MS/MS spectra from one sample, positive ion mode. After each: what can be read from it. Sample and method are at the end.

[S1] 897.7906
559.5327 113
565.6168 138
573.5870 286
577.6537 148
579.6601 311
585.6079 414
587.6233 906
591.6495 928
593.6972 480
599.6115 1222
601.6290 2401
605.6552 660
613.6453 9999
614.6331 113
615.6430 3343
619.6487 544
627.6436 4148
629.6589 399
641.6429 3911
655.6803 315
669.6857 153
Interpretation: Ion formula probably C56H106NaO6+. This ion alone may not settle the call. tR 1734 s.

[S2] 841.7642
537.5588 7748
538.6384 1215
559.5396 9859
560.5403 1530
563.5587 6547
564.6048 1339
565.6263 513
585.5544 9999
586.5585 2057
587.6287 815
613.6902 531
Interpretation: Ion formula probably C53H102NaO5+. This ion alone may not settle the call. tR 1738 s.

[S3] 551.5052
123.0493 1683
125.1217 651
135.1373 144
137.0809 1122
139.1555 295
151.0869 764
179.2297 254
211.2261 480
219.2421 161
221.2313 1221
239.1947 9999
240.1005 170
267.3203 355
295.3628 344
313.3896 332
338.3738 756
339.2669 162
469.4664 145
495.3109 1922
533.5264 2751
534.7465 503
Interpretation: Ion formula C35H67O4+; adduct and structure open. This scan alone may not settle the call. tR 1734 s.

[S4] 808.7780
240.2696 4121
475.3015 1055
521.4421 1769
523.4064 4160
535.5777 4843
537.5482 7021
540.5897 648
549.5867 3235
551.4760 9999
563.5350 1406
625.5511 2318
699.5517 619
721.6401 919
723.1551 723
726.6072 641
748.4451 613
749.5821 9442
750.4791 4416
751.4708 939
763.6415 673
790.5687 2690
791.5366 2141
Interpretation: Ion formula probably C51H102NO5+. This scan alone may not settle the call. Much of the strong signal is not assigned to this ion. tR 1735 s.

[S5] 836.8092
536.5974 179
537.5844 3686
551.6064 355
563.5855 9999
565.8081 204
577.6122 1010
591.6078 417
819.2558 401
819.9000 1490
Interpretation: Ion formula probably C53H106NO5+. tR 1738 s.

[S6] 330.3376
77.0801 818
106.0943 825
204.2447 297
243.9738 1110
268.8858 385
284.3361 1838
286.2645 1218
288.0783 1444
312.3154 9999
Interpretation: Likely formula C20H40O2 ([M+NH4]+, ion C20H44NO2+). Much of the strong signal is not assigned to this ion. tR 1738 s.

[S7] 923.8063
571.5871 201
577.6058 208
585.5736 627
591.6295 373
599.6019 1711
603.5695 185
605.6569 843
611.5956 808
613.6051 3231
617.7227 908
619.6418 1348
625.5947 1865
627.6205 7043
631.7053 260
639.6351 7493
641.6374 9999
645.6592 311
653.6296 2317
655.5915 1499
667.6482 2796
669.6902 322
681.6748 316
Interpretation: Ion formula probably C58H108NaO6+. This ion alone may not settle the call. tR 1734 s.

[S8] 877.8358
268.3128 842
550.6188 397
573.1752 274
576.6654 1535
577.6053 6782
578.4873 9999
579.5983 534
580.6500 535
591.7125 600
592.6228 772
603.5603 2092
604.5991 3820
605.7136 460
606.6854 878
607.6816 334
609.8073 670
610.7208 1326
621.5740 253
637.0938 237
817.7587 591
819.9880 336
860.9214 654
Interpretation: Ion formula probably C55H109N2O5+. This scan alone may not settle the call. tR 1739 s.

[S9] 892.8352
341.4043 3310
342.4033 827
535.5658 104
551.5016 119
563.5298 788
565.6697 628
577.5767 1725
579.5720 2639 "C38H75O3+"
591.5594 9667
592.2017 372
593.5994 5297
605.6248 9999 "C41H81O2+"
606.6595 2138
607.6188 1498
611.6431 114
619.5757 3523
621.6165 513
633.6078 285
635.7205 161
875.0719 123
875.9146 881
Interpretation: Ion formula probably C56H110NO6+. Class: Glycerolipids. (p = 0.89). tR 1740 s.

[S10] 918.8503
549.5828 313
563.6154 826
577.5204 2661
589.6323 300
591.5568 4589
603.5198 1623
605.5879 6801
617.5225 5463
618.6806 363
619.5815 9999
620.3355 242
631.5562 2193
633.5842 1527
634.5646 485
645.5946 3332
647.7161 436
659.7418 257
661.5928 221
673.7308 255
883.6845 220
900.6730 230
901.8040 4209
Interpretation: Ion formula probably C58H112NO6+. tR 1732 s.

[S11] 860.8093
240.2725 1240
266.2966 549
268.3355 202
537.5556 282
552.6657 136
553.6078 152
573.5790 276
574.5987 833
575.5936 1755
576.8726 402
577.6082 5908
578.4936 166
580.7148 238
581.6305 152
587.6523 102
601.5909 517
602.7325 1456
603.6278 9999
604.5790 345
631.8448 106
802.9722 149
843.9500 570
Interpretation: Ion formula probably C55H106NO5+. This scan alone may not settle the call. tR 1730 s.

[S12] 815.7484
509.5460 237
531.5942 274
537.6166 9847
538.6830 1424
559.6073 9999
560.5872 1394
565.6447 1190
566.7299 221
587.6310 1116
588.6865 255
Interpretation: Ion formula probably C51H100NaO5+. This ion alone may not settle the call. tR 1742 s.

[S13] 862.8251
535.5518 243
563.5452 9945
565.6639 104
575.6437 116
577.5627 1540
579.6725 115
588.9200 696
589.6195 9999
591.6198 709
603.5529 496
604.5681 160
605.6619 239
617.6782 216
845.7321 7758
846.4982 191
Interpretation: Ion formula C55H108NO5+; adduct and structure open. This scan alone may not settle the call. tR 1736 s.

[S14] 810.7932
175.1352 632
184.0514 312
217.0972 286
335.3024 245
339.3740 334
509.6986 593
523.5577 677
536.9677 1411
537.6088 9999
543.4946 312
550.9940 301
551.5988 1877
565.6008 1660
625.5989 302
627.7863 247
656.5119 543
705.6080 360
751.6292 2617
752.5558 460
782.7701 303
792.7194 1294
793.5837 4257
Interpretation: Ion formula probably C51H104NO5+. This scan alone may not settle the call. tR 1741 s.

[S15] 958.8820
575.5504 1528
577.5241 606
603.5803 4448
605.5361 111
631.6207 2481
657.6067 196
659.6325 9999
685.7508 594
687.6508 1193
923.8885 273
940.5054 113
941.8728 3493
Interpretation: Ion formula C61H116NO6+; adduct and structure open. This scan alone may not settle the call. tR 1744 s.

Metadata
Sample origin: Homo sapiens
Instrument: LTQ Orbitrap Velos
Sample: treatment: viral protein orf9c plasmid; strain: HEK293T; material: cells; time: 48 h
Study: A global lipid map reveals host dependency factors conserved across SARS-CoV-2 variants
